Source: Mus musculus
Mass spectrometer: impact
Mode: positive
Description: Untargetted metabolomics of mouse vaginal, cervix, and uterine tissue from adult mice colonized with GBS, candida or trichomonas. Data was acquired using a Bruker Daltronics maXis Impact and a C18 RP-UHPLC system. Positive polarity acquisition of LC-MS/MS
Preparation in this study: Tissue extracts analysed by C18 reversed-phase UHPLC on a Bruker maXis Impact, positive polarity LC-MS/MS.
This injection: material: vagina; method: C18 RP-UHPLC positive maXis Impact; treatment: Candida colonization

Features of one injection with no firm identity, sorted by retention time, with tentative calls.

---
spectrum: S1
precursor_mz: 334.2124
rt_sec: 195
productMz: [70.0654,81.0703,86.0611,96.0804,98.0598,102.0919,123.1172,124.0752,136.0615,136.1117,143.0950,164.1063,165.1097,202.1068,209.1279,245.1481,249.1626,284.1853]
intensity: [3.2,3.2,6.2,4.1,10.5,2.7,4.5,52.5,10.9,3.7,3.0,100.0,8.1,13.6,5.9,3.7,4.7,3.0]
assignment: [null,null,null,"C6H10N+","C5H8NO+",null,"C9H15+","C7H10NO+",null,null,null,"C10H14NO+",null,null,"C11H17N2O2+",null,null,null]
Interpretation: Likely formula C18H27N3O3 ([M+H]+, ion C18H28N3O3+).
Chance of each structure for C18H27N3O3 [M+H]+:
  O=C1CCCN1C=CCC(CCN1CCCC1=O)N1CCCC1=O (in silico), p=0.07
  O=C1CCCN1C1CC(N2CCCC2=O)CC(N2CCCC2=O)C1 (in silico), p=0.03
  something else, p=0.90

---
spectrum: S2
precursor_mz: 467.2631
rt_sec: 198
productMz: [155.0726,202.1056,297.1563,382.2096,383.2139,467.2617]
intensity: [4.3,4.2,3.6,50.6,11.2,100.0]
assignment: [null,"C7H17NNaO4+",null,"C20H29N3NaO3+ loss of C4H7NO",null,"C24H36N4NaO4+ precursor"]
Interpretation: Tentative composition C24H36N4NaO4+.
Chance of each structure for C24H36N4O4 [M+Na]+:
  CCCNC(=O)N(C)CC1Oc2ncc(C3=CCCC3)cc2C(=O)N(C(C)CO)CC1C, p=0.07
  CC(C)NC(=O)N1CCC(CC(=O)O)C(CCN2CC3CC(C2)c2cccc(=O)n2C3)C1, p=0.04
  something else, p=0.89

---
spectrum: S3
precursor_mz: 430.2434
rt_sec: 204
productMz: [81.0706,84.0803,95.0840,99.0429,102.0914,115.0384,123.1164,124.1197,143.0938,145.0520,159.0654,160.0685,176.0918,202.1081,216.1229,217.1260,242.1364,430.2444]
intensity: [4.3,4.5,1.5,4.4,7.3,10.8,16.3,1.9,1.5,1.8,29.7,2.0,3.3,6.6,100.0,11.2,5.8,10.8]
assignment: ["C6H9+","C5H10N+ tetrahydropyridinium (piperidine type)",null,null,"C5H12NO+","C5H7O3+","C9H15+",null,null,null,"C7H11O4+",null,null,"C9H16NO4+","C10H18NO4+",null,null,"C21H36NO8+ precursor"]
Interpretation: Likely COC(=O)CCC(=O)OCCN1C(C)(C)CC(OC(=O)CCC(=O)OC)CC1(C)C (C21H35NO8, [M+H]+). Class: Carboxylic acids and derivatives.
Chance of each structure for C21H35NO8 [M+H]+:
  COC(=O)CCC(=O)OCCN1C(C)(C)CC(OC(=O)CCC(=O)OC)CC1(C)C, p=0.78
  something else, p=0.22

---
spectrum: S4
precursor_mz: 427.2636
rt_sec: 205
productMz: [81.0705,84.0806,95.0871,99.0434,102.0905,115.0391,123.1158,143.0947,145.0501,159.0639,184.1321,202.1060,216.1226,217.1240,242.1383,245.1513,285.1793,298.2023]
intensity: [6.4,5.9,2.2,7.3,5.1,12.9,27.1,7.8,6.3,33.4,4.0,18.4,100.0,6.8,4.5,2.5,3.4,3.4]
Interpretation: Fragments with one fitting formula: 115.0391 C5H7O3+, 84.0806 C5H10N+, 81.0705 C6H9+.

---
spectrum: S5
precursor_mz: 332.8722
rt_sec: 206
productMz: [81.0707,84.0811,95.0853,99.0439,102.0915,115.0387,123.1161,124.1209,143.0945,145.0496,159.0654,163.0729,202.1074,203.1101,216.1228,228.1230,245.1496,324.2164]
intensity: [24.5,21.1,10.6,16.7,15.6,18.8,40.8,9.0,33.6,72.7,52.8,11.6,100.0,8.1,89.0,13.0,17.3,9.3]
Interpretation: Fragments with one fitting formula: 123.1161 C9H15+, 115.0387 C5H7O3+, 102.0915 C5H12NO+, 99.0439 C5H7O2+, 95.0853 C7H11+, 84.0811 C5H10N+. Possible markers: 84.0811 (lysine or pipecolate immonium).

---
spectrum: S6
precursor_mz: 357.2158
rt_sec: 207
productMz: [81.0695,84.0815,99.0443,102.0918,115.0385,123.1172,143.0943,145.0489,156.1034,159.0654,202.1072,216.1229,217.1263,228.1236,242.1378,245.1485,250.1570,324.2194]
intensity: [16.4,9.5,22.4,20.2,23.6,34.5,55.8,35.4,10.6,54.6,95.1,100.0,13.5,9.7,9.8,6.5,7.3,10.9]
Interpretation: Likely magnesium adduct ion: MgC17H34N2O2Cl+.

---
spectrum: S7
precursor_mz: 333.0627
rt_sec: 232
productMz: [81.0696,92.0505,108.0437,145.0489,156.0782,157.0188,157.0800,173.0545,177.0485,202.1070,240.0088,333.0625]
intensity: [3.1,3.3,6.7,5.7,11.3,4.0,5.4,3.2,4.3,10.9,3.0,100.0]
assignment: ["C6H9+",null,"C6H6NO+",null,"C9H11NNa+",null,null,null,"C9H9N2S+",null,"C11H7NNaO2S+ loss of CH7N3O2","C12H14N4NaO4S+ precursor"]
Interpretation: Tentatively Sulfadimethoxine, COc1cc(NS(=O)(=O)c2ccc(N)cc2)nc(OC)n1 or a related isomer (C12H14N4O4S, [M+Na]+). Class: Benzene and substituted derivatives. This scan alone may not settle the call.
Chance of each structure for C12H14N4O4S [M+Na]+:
  Sulfadimethoxine, COc1cc(NS(=O)(=O)c2ccc(N)cc2)nc(OC)n1, p=0.37
  Sulfadoxine, COc1ncnc(NS(=O)(=O)c2ccc(N)cc2)c1OC, p=0.27
  sulphamoprine, COc1cc(OC)nc(NS(=O)(=O)c2ccc(N)cc2)n1, p=0.07
  something else, p=0.29

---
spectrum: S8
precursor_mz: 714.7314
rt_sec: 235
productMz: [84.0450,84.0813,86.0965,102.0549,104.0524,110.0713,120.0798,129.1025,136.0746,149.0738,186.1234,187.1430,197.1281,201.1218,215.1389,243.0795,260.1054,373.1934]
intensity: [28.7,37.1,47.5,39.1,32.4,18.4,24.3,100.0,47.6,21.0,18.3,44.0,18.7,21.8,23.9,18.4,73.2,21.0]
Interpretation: Fragments with one fitting formula: 129.1025 C6H13N2O+, 110.0713 C5H8N3+, 102.0549 C4H8NO2+, 86.0965 C5H12N+, 84.0813 C5H10N+, 84.0450 C4H6NO+. Possible markers: 110.0713 (histidine immonium), 86.0965 (leucine or isoleucine immonium), 84.0813 (lysine or pipecolate immonium).

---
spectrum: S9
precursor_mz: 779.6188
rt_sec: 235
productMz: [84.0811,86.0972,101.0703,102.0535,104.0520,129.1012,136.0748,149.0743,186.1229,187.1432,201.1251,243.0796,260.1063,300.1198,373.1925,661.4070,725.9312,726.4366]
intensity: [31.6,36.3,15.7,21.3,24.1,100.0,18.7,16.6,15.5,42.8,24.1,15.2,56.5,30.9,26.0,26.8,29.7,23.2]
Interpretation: Fragments with one fitting formula: 101.0703 C4H9N2O+, 84.0811 C5H10N+. Possible markers: 84.0811 (lysine or pipecolate immonium).

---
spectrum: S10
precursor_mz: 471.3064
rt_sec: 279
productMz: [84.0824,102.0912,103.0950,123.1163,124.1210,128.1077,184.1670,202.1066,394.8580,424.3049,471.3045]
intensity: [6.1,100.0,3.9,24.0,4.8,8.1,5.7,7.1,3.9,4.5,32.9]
assignment: [null,"C5H12NO+",null,"C9H15+",null,"C7H14NO+",null,"C9H16NO4+",null,null,"C24H43N2O7+ precursor"]
Interpretation: Likely formula C24H42N2O7 ([M+H]+, ion C24H43N2O7+).

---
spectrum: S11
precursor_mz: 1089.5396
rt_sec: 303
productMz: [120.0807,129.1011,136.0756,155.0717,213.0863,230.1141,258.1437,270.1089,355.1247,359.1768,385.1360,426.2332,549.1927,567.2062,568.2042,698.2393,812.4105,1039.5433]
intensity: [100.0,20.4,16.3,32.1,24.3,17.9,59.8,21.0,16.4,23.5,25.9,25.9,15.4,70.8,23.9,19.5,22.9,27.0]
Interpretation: Fragments with one fitting formula: 136.0756 C8H10NO+, 120.0807 C8H10N+. Possible markers: 136.0756 (tyrosine immonium), 120.0807 (phenylalanine immonium).

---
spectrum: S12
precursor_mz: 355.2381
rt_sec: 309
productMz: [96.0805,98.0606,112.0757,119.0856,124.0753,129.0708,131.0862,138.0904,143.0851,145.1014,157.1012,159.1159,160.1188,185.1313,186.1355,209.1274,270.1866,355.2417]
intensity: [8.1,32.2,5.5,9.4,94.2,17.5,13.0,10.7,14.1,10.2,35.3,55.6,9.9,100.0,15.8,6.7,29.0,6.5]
assignment: ["C6H10N+","C5H8NO+","C6H10NO+","C9H11+","C7H10NO+","C10H9+","C10H11+","C8H12NO+","C11H11+","C11H13+","C12H13+","C12H15+",null,null,null,null,null,"C22H31N2O2+ precursor"]
Interpretation: Tentative composition C22H31N2O2+.

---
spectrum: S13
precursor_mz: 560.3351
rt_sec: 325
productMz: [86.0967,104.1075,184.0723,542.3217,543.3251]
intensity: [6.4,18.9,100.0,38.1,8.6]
assignment: ["C5H12N+","C5H14NO+","C9H12O4+•","C28H49NO7P+ loss of H2O",null]
Interpretation: Likely formula C28H50NO8P ([M+H]+, ion C28H51NO8P+). Class: Glycerophospholipids.

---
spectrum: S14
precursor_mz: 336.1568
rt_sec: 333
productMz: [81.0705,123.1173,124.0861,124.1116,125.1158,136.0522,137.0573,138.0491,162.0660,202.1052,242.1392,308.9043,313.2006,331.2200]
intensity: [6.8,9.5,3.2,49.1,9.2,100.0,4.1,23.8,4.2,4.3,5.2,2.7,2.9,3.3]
assignment: ["C6H9+","C9H15+",null,"C8H14N+",null,"C5H11ClNO+",null,null,null,null,"C12H20NO4+ loss of C3H7ClO",null,null,null]
Interpretation: Tentative composition C15H27ClNO5+.
Chance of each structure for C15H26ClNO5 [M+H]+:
  CC1(C)CC(OC(=O)CCC(=O)O)CC(C)(C)N1OCCCl (in silico), p=0.15
  something else, p=0.85

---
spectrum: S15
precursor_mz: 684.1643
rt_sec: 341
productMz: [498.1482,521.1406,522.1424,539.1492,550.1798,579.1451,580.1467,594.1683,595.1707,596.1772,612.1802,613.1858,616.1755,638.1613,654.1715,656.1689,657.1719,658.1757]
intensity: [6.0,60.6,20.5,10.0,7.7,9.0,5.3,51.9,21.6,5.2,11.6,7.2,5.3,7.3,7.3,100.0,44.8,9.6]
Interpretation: Losses from the precursor: CO to 656.1689. Formula candidates: C22H38NO21S+ 0.20.

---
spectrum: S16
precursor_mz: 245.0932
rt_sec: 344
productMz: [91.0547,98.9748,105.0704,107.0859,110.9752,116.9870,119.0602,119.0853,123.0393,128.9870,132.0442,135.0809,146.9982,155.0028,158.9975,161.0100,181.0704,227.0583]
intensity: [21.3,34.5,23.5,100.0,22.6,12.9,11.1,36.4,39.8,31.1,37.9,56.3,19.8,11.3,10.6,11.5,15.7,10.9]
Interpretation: Fragments with one fitting formula: 135.0809 C9H11O+, 119.0853 C9H11+, 119.0602 C7H7N2+, 107.0859 C8H11+, 105.0704 C8H9+, 91.0547 C7H7+. Possible markers: 91.0547 (benzyl or tropylium).

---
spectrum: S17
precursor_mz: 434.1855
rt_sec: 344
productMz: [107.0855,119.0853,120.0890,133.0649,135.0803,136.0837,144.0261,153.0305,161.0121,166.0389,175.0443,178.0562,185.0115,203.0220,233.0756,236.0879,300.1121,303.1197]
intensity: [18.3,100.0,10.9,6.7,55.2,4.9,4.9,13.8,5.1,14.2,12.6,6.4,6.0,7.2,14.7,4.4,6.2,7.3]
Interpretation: Fragments with one fitting formula: 135.0803 C9H11O+, 119.0853 C9H11+, 107.0855 C8H11+.

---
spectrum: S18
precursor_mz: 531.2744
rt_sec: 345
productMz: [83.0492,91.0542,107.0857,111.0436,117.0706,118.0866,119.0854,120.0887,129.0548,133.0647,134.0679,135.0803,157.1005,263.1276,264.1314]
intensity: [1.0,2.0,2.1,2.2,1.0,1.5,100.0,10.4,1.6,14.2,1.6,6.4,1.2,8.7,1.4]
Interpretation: Formula candidates: C25H43N2O8S+ 0.52. Assuming C25H43N2O8S+: fragment formulas: 263.1276 C15H19O4+, 135.0803 C9H11O+, 133.0647 C9H9O+, 119.0854 C9H11+.

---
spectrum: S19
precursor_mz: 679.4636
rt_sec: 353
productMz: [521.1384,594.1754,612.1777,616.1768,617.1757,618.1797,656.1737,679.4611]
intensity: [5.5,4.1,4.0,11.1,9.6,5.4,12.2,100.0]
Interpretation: Tentative composition C33H68NaO12+. This ion alone may not settle the call.

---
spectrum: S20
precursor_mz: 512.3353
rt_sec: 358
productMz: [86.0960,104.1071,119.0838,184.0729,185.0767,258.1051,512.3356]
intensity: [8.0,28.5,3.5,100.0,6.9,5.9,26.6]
assignment: ["C5H12N+","C5H14NO+",null,"C5H15NO4P+",null,null,"C24H51NO8P+ precursor"]
Interpretation: A weak lead: LPC 16:0;O, C24H50NO8P, [M+H]+.

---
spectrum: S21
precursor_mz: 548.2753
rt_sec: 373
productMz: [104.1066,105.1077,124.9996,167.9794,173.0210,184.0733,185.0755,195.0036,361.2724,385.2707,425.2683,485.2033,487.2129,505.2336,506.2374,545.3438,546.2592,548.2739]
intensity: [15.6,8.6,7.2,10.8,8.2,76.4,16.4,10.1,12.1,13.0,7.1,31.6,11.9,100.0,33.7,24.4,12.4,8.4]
assignment: ["C5H14NO+",null,null,null,null,null,null,"C3H9NaO6P+",null,null,null,null,null,"C25H39NaO7P+ loss of C2H5N",null,null,null,"C27H44NNaO7P+ precursor"]
Interpretation: Tentative composition C27H44NNaO7P+. Class: Glycerophospholipids.

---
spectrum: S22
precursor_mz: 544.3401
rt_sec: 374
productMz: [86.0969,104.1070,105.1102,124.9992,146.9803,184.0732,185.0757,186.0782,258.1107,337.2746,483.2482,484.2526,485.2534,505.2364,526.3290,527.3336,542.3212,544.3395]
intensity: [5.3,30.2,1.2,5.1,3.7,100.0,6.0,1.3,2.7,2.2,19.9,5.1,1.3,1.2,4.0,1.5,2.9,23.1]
assignment: ["C5H12N+","C5H14NO+",null,"C2H6O4P+",null,"C5H15NO4P+",null,null,null,null,null,null,null,null,"C28H49NO6P+ loss of H2O",null,null,"C28H51NO7P+ precursor"]
Interpretation: Probably LPC 20:4, C28H50NO7P, as [M+H]+.

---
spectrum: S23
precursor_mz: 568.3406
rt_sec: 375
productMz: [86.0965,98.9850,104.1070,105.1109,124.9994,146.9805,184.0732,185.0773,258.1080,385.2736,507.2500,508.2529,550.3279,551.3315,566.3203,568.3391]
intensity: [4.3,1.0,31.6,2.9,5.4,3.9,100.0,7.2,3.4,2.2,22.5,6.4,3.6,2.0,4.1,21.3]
assignment: ["C5H12N+",null,"C5H14NO+",null,"C2H6O4P+",null,"C5H15NO4P+",null,null,null,null,null,null,null,null,"C30H51NO7P+ precursor"]
Interpretation: Probably LPC 22:6, C30H50NO7P, as [M+H]+.

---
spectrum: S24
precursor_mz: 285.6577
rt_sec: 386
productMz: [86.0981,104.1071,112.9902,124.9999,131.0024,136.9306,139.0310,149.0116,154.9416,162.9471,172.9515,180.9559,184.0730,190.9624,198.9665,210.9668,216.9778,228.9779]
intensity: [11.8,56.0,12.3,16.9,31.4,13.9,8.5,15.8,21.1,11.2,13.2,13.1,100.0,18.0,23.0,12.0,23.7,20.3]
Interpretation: Likely inorganic or metal-containing ion. This scan alone may not settle the call.

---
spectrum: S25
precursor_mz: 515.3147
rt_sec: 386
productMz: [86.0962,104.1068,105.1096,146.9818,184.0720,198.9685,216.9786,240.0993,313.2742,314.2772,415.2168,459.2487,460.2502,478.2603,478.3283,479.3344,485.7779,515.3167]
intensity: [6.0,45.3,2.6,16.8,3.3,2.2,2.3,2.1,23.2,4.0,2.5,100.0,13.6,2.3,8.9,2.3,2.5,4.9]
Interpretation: Fragments with one fitting formula: 104.1068 C5H14NO+, 86.0962 C5H12N+. Possible markers: 104.1068 (choline).
